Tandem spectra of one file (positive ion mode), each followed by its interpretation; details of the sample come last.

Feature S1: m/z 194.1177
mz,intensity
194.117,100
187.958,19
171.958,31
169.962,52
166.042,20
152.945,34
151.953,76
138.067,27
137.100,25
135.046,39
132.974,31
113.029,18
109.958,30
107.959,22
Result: Tentative composition C11H16NO2+. Much of the strong signal is not assigned to this ion. tR 7.9 min.

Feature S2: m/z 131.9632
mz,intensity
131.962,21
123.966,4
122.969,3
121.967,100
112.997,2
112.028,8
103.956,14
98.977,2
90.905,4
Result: Reads as inorganic or metal-containing ion. Estimated probability 0.80. tR 7.9 min.

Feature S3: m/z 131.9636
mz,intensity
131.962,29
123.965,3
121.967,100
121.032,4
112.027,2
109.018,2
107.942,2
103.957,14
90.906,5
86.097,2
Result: Reads as inorganic or metal-containing ion. Estimated probability 0.80. tR 7.9 min.

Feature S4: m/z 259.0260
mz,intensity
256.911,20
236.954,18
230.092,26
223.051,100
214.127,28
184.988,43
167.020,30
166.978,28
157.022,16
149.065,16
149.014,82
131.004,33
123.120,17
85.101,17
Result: Unassigned. tR 7.9 min.

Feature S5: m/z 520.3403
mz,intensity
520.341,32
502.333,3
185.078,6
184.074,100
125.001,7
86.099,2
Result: Likely formula C26H50NO7P ([M+H]+, ion C26H51NO7P+). Likely class: Glycerophospholipids. Estimated probability 0.96. tR 8.0 min.
Assigned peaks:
  184.074 = C5H15NO4P+
  520.341 = C26H51NO7P+ precursor

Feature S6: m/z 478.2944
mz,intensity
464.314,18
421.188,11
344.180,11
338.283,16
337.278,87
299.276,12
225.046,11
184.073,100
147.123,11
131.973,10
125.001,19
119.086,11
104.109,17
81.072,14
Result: Tentative composition C23H45NO7P+. tR 8.0 min.

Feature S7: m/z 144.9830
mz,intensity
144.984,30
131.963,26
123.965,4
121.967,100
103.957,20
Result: Tentative composition C5H2N2NaS+. This spectrum alone may not be enough to confirm it. Much of the strong signal is not assigned to this ion. tR 8.0 min.

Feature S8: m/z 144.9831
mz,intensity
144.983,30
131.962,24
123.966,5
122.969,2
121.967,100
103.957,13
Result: Tentative composition C5H2N2NaS+. This spectrum alone may not be enough to confirm it. Much of the strong signal is not assigned to this ion. tR 8.0 min.

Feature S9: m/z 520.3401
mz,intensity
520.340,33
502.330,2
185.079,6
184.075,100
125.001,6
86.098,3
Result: Likely formula C26H50NO7P ([M+H]+, ion C26H51NO7P+). Likely class: Glycerophospholipids. Estimated probability 0.96. tR 8.0 min.
Assigned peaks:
  184.075 = C12H10NO+
  520.340 = C26H51NO7P+ precursor

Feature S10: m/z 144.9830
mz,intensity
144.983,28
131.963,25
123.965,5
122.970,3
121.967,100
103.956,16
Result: Reads as inorganic or metal-containing ion. This scan alone may not settle the call. Estimated probability 0.57. tR 8.0 min.

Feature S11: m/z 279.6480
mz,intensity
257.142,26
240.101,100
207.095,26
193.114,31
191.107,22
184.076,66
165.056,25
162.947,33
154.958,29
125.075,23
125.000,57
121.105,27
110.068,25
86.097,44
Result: No annotation. tR 8.0 min.

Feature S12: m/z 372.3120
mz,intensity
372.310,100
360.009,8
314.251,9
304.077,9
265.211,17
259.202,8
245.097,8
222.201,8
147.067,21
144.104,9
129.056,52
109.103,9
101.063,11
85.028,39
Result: The ion is C21H42NO4+. This scan alone may not settle the call. tR 8.0 min.

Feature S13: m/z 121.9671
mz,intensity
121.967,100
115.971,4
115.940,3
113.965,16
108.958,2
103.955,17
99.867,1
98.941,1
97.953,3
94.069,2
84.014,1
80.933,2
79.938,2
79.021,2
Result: Reads as inorganic or metal-containing ion. Estimated probability 0.80. tR 8.1 min.

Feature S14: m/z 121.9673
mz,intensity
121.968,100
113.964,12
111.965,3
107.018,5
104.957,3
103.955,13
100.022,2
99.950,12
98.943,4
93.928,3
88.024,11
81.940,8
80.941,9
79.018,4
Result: Reads as inorganic or metal-containing ion. Estimated probability 0.65. tR 8.1 min.

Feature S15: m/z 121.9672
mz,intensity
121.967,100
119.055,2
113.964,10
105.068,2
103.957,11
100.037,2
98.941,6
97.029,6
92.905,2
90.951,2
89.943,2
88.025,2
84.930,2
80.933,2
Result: Reads as inorganic or metal-containing ion. Estimated probability 0.80. tR 8.1 min.

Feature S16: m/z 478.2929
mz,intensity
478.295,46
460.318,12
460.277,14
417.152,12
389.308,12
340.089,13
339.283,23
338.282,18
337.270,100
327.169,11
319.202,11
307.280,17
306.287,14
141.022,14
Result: The ion is C23H45NO7P+. tR 8.1 min.

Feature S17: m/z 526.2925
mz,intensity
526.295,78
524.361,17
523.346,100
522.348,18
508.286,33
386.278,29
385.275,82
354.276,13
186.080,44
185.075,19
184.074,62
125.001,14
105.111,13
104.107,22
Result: Tentative composition C27H45NO7P+. tR 8.1 min.

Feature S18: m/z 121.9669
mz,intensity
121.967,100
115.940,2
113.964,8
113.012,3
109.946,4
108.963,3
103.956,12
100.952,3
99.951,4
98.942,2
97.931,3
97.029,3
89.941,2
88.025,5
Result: Reads as inorganic or metal-containing ion. Estimated probability 0.80. tR 8.2 min.

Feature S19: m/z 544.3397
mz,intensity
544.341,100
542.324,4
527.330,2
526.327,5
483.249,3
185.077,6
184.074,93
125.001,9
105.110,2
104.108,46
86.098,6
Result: The ion is C26H52NNaO7P+. Likely class: Glycerophospholipids. This scan alone may not settle the call. Estimated probability 0.96. tR 8.2 min.
Assigned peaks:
  526.327 = C26H50NNaO6P+ loss of H2O
  544.341 = C26H52NNaO7P+ precursor

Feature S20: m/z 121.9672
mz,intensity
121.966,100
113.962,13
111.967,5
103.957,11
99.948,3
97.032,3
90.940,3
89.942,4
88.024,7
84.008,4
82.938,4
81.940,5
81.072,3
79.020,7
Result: Reads as inorganic or metal-containing ion. Estimated probability 0.80. tR 8.2 min.

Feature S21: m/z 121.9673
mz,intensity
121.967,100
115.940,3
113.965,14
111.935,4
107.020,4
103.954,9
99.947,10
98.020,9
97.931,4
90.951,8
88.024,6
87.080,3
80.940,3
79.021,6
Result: Reads as inorganic or metal-containing ion. Estimated probability 0.65. tR 8.2 min.

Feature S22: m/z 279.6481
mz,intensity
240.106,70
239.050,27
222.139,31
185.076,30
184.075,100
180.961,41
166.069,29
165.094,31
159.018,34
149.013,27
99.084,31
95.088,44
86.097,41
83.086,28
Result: Unknown. tR 8.2 min.

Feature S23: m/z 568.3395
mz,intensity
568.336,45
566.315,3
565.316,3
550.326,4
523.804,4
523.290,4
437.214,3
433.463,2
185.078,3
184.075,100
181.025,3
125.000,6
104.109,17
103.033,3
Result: The ion is C30H51NO7P+. This scan alone may not settle the call. tR 8.2 min.

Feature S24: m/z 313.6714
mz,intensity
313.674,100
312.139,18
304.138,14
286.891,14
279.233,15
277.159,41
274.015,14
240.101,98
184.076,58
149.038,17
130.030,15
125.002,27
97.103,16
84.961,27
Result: Unassigned. tR 8.3 min.

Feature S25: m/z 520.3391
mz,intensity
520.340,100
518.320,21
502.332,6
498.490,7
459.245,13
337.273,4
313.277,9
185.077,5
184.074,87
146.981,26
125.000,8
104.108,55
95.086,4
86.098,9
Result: The ion is C26H51NO7P+. This scan alone may not settle the call. tR 8.3 min.

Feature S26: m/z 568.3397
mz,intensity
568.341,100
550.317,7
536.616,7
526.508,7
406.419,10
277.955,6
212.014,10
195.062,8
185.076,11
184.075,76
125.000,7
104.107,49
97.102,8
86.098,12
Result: Probably LPC 22:6, C30H50NO7P, as [M+H]+. Estimated probability 0.75. tR 8.3 min.
Assigned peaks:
  97.102 = C7H13+
  104.107 = C5H14NO+
  125.000 = C2H6O4P+
  184.075 = C12H10NO+
  568.341 = C30H51NO7P+ precursor

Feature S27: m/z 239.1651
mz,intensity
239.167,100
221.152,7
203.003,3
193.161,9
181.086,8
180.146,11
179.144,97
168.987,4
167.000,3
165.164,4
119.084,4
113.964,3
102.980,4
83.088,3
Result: Candidate ion formulas, none certain: C14H23O3+ 0.81. If C14H23O3+: fragments: 181.086 C10H13O3+, 179.144 C12H19O+. Precursor loses C2H4O2 to 179.144. tR 8.3 min.

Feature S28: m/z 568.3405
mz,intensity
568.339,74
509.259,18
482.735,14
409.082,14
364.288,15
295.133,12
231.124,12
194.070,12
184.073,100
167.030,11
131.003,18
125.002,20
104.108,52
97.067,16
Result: The ion is C28H52NNaO7P+. Likely class: Glycerophospholipids. Another ion of the same compound would help confirm this. Estimated probability 0.95. tR 8.3 min.
Assigned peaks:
  104.108 = C5H14NO+
  231.124 = C12H18NNaO2+•
  295.133 = C19H19O3+
  568.339 = C28H52NNaO7P+ precursor

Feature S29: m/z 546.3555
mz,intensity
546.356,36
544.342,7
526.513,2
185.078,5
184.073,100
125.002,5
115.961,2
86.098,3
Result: Probably LPC 20:3, C28H52NO7P, as [M+H]+. Estimated probability 0.71. tR 8.3 min.
Assigned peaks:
  184.073 = C5H15NO4P+
  546.356 = C28H53NO7P+ precursor

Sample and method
Sample origin: Mus musculus
Acquired on: maXis 4G
Preparation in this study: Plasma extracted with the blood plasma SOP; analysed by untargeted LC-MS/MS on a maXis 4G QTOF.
Group: germ-free mouse
Study: Nobel twin study blood plasma
MassIVE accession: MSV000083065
